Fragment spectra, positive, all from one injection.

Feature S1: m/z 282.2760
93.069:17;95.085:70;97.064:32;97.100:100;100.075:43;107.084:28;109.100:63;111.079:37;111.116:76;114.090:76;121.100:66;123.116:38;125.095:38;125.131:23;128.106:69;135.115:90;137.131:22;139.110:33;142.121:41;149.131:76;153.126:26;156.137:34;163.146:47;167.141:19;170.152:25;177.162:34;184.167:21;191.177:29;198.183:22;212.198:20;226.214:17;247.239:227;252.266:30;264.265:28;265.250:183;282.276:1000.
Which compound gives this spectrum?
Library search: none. Formula: undetermined. Precursor loses NH3 to 265.250, H2O to 264.265, CH2O to 252.266, H2O + NH3 to 247.239. Observed at 24.4 min.

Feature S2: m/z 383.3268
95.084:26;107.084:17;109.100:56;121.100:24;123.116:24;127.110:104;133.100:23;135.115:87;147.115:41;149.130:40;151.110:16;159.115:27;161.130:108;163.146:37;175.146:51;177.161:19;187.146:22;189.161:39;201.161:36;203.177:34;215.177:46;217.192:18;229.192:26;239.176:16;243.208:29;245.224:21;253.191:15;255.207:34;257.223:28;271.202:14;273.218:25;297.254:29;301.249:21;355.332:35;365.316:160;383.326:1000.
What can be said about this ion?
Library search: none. Formula: undetermined. Precursor loses H2O to 365.316, CO to 355.332. Observed at 24.6 min.

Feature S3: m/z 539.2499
91.053:12;107.048:412;117.069:42;121.063:24;129.068:13;131.048:40;131.084:127;133.063:42 "C7H10NaO+";141.068:16;144.055:21;145.063:42;147.079:24;159.078:1000;175.013:244;184.071:125;185.075:14;231.075:117;253.119:23;283.260:19;284.263:21;483.187:13.
What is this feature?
[M+Na]+ of C29H35F3N2O3, probably Siponimod, CCc1cc(C(C)=NOCc2ccc(C3CCCCC3)c(C(F)(F)F)c2)ccc1CN1CC(C(=O)O)C1. Likely class: Benzene and substituted derivatives. A better scan would help confirm this. Estimated probability 0.87. Observed at 25.1 min.
Possible structures for C29H35F3N2O3 [M+Na]+ (probability): 0.87 Siponimod, CCc1cc(C(C)=NOCc2ccc(C3CCCCC3)c(C(F)(F)F)c2)ccc1CN1CC(C(=O)O)C1; 0.13 not listed

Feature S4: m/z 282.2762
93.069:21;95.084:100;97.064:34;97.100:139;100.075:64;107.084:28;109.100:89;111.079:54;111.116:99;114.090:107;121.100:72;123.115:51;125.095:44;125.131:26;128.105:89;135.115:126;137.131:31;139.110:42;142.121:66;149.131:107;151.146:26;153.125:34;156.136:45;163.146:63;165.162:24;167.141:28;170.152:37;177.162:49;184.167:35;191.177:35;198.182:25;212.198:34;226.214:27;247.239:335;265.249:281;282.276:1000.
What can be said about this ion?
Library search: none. Formula: undetermined. Precursor loses NH3 to 265.249, H2O + NH3 to 247.239. Observed at 25.4 min.

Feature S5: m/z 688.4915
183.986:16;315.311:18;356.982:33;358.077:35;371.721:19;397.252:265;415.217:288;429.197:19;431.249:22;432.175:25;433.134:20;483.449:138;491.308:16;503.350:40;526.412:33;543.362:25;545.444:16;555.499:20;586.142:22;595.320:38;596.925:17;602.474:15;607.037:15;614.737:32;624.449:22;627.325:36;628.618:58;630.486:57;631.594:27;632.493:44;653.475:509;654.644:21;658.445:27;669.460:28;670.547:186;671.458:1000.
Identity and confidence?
Ion formula probably C37H71NO8P+. A better scan would help confirm this. Observed at 25.4 min.

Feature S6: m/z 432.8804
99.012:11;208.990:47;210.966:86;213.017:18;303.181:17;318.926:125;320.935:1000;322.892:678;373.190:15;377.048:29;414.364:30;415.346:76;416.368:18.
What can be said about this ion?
Likely inorganic or metal-containing ion. A better scan would help confirm this. Estimated probability 0.77. Observed at 25.6 min.

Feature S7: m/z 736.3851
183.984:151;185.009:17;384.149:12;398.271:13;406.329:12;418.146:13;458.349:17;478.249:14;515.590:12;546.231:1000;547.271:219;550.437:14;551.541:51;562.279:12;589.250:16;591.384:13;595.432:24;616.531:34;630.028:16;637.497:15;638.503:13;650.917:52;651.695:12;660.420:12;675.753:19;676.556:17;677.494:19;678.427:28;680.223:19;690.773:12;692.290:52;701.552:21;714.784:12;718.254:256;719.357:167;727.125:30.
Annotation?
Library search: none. Tentative formulas, best first: C46H58NO3S2+, score 0.58; C33H58N3O15+, score 0.31. Under C46H58NO3S2+: peaks explained: 719.357 C46H55O3S2+, 547.271 C34H43O2S2+, 546.231 C36H36NS2+. Precursor loses NH3 to 719.357. Observed at 25.9 min.

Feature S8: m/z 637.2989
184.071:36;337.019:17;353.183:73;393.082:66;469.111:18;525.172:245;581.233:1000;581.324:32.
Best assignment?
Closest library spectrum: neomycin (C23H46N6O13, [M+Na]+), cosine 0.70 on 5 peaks; too weak to name it. Formula: undetermined. Observed at 26.2 min.

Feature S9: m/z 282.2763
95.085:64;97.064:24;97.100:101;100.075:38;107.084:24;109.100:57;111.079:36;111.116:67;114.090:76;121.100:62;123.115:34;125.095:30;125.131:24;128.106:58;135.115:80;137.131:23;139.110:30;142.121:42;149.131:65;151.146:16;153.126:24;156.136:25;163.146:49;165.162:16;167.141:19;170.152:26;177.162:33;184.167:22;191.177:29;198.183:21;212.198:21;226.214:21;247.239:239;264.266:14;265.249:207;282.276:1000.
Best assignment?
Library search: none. Formula: undetermined. Precursor loses NH3 to 265.249, H2O + NH3 to 247.239. Observed at 26.4 min.

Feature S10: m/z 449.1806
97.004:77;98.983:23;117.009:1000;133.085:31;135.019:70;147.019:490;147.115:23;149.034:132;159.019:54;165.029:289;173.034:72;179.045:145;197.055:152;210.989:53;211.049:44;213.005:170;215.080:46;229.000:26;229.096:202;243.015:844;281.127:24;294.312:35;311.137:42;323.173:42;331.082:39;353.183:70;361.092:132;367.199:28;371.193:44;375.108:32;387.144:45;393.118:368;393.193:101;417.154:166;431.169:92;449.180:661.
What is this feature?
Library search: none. Tentative formulas, best first: C20H31N2NaO6P+, score 0.32. Precursor loses CH4O to 417.154, C4H8 to 393.118. Observed at 26.5 min.

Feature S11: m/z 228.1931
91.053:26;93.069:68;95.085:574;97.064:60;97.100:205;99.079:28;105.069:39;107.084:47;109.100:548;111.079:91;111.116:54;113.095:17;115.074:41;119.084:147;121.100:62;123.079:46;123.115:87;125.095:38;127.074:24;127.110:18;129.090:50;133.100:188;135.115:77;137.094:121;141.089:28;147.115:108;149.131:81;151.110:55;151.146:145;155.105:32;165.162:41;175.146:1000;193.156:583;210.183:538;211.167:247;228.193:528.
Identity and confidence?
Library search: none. Formula: undetermined. Precursor loses NH3 to 211.167, H2O to 210.183, H2O + NH3 to 193.156. Observed at 26.8 min.

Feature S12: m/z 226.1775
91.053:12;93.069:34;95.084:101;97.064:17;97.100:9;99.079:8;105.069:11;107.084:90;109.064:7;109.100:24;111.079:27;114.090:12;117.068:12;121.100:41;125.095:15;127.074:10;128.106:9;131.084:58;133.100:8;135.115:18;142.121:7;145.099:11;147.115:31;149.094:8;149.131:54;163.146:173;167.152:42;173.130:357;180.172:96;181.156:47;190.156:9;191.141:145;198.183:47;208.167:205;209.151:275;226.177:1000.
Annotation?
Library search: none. Formula: undetermined. Precursor loses NH3 to 209.151, H2O to 208.167, H2O + NH3 to 191.141, CH2O2 to 180.172. By mass alone: 93.069 C7H9+. Observed at 26.9 min.

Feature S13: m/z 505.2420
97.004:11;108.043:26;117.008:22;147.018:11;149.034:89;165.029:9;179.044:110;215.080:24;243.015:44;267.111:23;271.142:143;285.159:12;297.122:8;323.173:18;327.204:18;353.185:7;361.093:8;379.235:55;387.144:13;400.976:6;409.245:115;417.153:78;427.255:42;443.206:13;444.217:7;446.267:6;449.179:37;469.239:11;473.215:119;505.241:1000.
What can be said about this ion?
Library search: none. Formula: undetermined. Precursor loses CH4O to 473.215, C4H8 to 449.179. Observed at 27.0 min.

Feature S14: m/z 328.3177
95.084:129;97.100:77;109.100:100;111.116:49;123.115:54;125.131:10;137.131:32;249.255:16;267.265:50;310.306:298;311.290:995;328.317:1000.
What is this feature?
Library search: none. Formula: undetermined. Precursor loses NH3 to 311.290, H2O to 310.306. Observed at 28.4 min.

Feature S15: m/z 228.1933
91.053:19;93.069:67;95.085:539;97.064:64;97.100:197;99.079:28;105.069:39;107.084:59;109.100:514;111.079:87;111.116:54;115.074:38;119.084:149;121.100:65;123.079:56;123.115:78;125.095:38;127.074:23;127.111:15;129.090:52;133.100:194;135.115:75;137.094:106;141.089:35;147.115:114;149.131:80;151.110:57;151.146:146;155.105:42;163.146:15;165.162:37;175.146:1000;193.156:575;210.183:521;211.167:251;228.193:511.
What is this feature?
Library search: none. Formula: undetermined. Precursor loses NH3 to 211.167, H2O to 210.183, H2O + NH3 to 193.156. Observed at 28.4 min.

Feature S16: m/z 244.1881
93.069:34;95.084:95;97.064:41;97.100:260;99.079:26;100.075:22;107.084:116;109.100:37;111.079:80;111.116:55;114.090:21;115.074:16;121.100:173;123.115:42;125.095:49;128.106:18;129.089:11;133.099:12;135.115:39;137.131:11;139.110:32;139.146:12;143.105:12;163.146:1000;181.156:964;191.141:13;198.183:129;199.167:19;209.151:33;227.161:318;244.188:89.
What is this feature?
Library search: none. Formula: undetermined. Precursor loses NH3 to 227.161, CH2O2 to 198.183. Observed at 28.5 min.

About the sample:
Species: Homo sapiens
Mass spectrometer: LTQ Orbitrap Velos
Sample metadata: strain: Calu-3; time: 24 h; material: cultured lung cells, lipid extract; method: lipidomics LC-MS/MS, positive mode, C18 column, LTQ Orbitrap Velos; extract: MPLEx chloroform/methanol, organic phase (lipids); treatment: mock infection
Study: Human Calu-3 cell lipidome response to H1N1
